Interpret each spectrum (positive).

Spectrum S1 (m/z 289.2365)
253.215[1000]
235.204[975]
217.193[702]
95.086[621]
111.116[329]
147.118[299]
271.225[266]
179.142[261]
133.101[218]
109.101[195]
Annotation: Mass differences fit H2O to 271.225, 2 H2O to 253.215, 3 H2O to 235.204. Assigned ions: 253.215 C16H29O2+, 235.204 C16H27O+, 111.116 C8H15+, 95.086 C7H11+. Likely formula C16H32O4 ([M+H]+, ion C16H33O4+). RT = 252 s.
Possible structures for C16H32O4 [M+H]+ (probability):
10,16-dihydroxyhexadecanoic acid, O=C(O)CCCCCCCCC(O)CCCCCCO (9%)
9,16-dihydroxy-palmitic acid, O=C(O)CCCCCCCC(O)CCCCCCCO (5%)
7,16-dihydroxyhexadecanoic acid, O=C(O)CCCCCC(O)CCCCCCCCCO (4%)
8,16-dihydroxyhexadecanoic acid, O=C(O)CCCCCCC(O)CCCCCCCCO (3%)
other (79%)

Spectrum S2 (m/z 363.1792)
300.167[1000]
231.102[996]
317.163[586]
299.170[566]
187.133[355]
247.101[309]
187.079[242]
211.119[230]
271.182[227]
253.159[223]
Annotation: Composition C20H27O6+; not identified further. This scan alone may not settle the call. Some main peaks are unassigned, so the spectrum may be mixed. RT = 285 s

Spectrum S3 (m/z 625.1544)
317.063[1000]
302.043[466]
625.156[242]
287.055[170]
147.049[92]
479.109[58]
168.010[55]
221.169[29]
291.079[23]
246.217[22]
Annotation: Composition C31H29O14+; not identified further. This scan alone may not settle the call. RT = 207 s

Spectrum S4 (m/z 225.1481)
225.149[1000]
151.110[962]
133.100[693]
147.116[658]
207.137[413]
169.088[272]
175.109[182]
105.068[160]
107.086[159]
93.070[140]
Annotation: Mass differences fit H2O to 207.137. Likely formula C13H20O3 ([M+H]+, ion C13H21O3+). This scan alone may not settle the call. RT = 284 s

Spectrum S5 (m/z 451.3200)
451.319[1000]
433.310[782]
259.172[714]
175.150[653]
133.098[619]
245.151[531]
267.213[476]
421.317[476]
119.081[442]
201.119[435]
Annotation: Mass differences fit H2O to 433.310. Composition C30H43O3+; not identified further. This scan alone may not settle the call. Some main peaks are unassigned, so the spectrum may be mixed. RT = 312 s

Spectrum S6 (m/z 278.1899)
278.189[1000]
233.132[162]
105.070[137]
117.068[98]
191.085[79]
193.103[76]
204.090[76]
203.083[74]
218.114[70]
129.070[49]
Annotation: Mass differences fit C2H7N to 233.132. Composition C20H24N+; not identified further. This scan alone may not settle the call. RT = 238 s

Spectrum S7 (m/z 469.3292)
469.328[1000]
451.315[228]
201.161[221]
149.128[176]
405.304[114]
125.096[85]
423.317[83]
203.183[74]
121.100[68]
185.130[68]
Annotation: Tentative composition C30H45O4+. This scan alone may not settle the call. RT = 275 s

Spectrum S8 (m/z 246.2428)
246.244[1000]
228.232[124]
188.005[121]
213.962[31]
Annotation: Mass differences fit H2O to 228.232. Likely formula C14H31NO2 ([M+H]+, ion C14H32NO2+). RT = 237 s

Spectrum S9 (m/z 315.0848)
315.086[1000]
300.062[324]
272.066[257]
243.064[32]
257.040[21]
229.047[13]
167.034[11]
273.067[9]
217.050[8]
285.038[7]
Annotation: Tentatively Pilloin, COc1cc(O)c2c(=O)cc(-c3ccc(OC)c(O)c3)oc2c1 (C17H14O6, [M+H]+). Class: Flavonoids. RT = 284 s.
Possible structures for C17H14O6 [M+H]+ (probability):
Pilloin, COc1cc(O)c2c(=O)cc(-c3ccc(OC)c(O)c3)oc2c1 (70%)
Velutin, COc1cc(O)c2c(=O)cc(-c3ccc(O)c(OC)c3)oc2c1 (8%)
other (22%)

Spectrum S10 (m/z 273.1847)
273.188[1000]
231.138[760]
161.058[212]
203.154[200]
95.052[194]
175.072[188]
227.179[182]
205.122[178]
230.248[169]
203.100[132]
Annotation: Mass differences fit C3H6 to 231.138, CH2O2 to 227.179, C5H8 to 205.122. Candidate ion formulas, none certain: C18H25O2+ (score 0.23, explains 38%). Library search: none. RT = 305 s

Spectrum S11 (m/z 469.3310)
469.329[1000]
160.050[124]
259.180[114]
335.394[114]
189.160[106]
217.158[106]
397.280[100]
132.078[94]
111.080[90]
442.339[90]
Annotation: Fragments: 217.158 C15H21O+, 111.080 C7H11O+. Composition C30H45O4+; not identified further. RT = 338 s

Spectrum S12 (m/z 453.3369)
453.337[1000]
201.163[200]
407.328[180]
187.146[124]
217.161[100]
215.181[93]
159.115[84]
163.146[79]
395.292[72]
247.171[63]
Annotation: Composition C30H45O3+; not identified further. This scan alone may not settle the call. RT = 325 s

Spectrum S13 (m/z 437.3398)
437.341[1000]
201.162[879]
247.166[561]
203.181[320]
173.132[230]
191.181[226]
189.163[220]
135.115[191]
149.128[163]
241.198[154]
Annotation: Composition C30H45O2+; not identified further. This scan alone may not settle the call. RT = 337 s

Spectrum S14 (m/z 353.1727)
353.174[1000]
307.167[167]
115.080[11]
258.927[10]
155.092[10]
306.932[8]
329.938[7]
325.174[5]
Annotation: Mass differences fit CH2O2 to 307.167. Tentatively Carnosol, CC(C)c1cc2c(c(O)c1O)C13CCCC(C)(C)C1CC2OC3=O or a related isomer (C20H26O4, [M+Na]+). Class: Prenol lipids. This ion alone may not settle the call. RT = 326 s

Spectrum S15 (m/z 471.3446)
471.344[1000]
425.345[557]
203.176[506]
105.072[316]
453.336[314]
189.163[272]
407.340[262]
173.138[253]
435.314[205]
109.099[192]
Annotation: Mass differences fit H2O to 453.336. Fragments: 453.336 C30H45O3+, 189.163 C14H21+. Tentative composition C30H47O4+. RT = 304 s

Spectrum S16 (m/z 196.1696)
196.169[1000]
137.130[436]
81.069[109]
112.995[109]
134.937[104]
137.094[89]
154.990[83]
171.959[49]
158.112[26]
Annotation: Tentative composition C12H22NO+. RT = 262 s

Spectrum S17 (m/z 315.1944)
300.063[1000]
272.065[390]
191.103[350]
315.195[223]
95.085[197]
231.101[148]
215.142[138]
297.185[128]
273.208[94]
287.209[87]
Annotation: Mass differences fit H2O to 297.185. Composition C20H27O3+; not identified further. This scan alone may not settle the call. RT = 288 s

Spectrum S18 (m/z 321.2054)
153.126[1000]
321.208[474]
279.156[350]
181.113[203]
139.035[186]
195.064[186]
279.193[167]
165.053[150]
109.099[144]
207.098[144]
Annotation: Tentative composition C19H29O4+. This scan alone may not settle the call. Some main peaks are unassigned, so the spectrum may be mixed. RT = 315 s

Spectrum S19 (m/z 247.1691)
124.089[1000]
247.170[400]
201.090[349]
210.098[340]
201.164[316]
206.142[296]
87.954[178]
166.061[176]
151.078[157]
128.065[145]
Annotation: Mass differences fit CH2O2 to 201.164. Tentative composition C16H23O2+. Some main peaks are unassigned, so the spectrum may be mixed. RT = 337 s

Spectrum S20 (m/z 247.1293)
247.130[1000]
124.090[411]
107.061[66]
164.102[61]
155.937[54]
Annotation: Tentative composition C13H20NaO3+. This ion alone may not settle the call. RT = 285 s

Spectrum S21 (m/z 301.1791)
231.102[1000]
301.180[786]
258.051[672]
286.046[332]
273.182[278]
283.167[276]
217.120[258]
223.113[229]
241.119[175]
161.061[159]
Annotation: Composition C19H25O3+; not identified further. This scan alone may not settle the call. RT = 258 s

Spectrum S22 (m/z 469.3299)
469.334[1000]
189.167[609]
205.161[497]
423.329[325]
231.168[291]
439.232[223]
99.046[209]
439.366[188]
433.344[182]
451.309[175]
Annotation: Tentative composition C30H45O4+. Some main peaks are unassigned, so the spectrum may be mixed. RT = 231 s

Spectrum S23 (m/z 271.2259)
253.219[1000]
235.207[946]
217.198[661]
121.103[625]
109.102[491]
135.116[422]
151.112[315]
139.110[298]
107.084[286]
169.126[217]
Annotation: Main product ions: 135.116 C10H15+, 109.102 C8H13+, 107.084 C8H11+. Composition C16H31O3+; not identified further. Some main peaks are unassigned, so the spectrum may be mixed. RT = 252 s

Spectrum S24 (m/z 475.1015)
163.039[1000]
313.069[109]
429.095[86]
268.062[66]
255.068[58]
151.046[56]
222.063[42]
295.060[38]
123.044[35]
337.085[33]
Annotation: Fragments: 429.095 C25H17O7+, 313.069 C17H13O6+, 163.039 C9H7O3+. Tentative composition C26H19O9+. RT = 250 s

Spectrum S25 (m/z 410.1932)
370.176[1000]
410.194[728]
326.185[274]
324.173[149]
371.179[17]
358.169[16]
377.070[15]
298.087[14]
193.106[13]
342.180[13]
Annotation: Candidate ion formulas, none certain: C24H28NO5+ (score 0.10, explains 75%). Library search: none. RT = 281 s

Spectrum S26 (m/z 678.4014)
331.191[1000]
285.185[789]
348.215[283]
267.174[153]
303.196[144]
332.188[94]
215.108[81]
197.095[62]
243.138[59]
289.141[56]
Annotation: Tentatively Carnosol, CC(C)c1cc2c(c(O)c1O)C13CCCC(C)(C)C1CC2OC3=O or a related isomer (C20H26O4, [2M+NH4]+). Class: Prenol lipids. This ion alone may not settle the call. RT = 332 s

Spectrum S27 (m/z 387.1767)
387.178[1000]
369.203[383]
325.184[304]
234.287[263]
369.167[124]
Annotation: Mass differences fit H2O to 369.167. Tentative composition C20H28NaO6+. RT = 304 s

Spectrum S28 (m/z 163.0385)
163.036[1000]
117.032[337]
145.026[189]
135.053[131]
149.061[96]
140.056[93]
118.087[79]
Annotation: Mass differences fit CH2O2 to 117.032. No formula scored well. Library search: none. RT = 235 s

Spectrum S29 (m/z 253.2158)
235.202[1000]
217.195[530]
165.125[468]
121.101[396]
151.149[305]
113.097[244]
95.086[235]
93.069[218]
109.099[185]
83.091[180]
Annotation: Mass differences fit 2 H2O to 217.195. Low-mass fragments fit 151.149 C11H19+, 121.101 C9H13+, 95.086 C7H11+, 93.069 C7H9+. No formula scored well. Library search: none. RT = 252 s

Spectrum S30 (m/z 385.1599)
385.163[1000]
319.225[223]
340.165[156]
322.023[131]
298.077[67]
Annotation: Tentative composition C20H26NaO6+. This scan alone may not settle the call. RT = 287 s

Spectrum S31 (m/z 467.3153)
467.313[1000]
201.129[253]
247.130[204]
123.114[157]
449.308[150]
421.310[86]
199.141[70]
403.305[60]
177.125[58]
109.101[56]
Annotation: Mass differences fit CH2O2 to 421.310. Low-mass fragments fit 109.101 C8H13+. No formula scored well. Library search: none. RT = 263 s

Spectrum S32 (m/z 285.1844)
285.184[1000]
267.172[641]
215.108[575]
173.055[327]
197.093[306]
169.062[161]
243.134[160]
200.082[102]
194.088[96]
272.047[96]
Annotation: Composition C19H25O2+; not identified further. This scan alone may not settle the call. RT = 327 s

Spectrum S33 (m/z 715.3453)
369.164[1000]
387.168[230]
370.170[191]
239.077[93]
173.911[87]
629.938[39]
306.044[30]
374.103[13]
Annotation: Assigned ions: 369.164 C29H21+, 239.077 C8H15O8+. Tentative composition C40H52NaO10+. RT = 258 s

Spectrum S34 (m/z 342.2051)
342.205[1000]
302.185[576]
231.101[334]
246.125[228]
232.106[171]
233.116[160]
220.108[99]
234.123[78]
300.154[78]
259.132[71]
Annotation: Tentative composition C21H28NO3+. This scan alone may not settle the call. RT = 281 s

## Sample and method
Organism or sample type: Rosmarinus officinalis
MS platform: Maxis II qTOF
Run details: material: leaf; method: Maxis II qTOF; setting: plant zone 6
Data set: Rosmarinus officinalis - Rosemary plant - 3D molecular cartography
Keywords: Rosmary, 3d molecular cartography
